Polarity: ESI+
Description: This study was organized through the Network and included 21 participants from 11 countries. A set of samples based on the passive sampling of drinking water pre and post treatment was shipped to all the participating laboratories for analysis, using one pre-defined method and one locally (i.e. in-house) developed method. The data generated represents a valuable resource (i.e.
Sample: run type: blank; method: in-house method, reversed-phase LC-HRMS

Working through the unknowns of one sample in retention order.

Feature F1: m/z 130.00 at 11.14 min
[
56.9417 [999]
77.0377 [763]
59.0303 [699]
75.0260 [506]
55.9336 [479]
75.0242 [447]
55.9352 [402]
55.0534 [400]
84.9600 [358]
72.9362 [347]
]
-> Unassigned.

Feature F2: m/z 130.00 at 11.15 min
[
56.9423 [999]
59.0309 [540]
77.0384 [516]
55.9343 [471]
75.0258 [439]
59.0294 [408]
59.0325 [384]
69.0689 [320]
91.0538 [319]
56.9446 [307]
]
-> Not annotated.

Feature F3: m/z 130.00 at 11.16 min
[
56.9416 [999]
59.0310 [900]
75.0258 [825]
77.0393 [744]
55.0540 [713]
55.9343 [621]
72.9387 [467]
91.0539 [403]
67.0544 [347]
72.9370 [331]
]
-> No annotation.

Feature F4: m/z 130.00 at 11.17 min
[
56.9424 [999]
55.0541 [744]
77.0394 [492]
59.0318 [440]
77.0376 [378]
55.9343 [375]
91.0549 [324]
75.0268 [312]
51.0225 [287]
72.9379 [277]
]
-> Unknown.

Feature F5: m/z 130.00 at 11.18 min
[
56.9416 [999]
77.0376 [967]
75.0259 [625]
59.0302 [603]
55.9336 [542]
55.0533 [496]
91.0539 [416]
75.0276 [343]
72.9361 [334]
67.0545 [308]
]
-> Unknown.

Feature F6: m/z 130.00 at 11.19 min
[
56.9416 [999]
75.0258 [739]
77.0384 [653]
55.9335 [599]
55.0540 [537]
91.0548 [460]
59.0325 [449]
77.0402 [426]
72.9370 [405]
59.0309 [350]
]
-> No annotation.

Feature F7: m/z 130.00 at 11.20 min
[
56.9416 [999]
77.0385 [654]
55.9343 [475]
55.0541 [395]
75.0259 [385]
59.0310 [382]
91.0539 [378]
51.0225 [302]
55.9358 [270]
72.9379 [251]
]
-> Not annotated.

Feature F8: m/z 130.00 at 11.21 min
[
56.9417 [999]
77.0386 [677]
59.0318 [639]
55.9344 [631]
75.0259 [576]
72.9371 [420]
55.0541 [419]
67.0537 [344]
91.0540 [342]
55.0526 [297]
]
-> Unassigned.
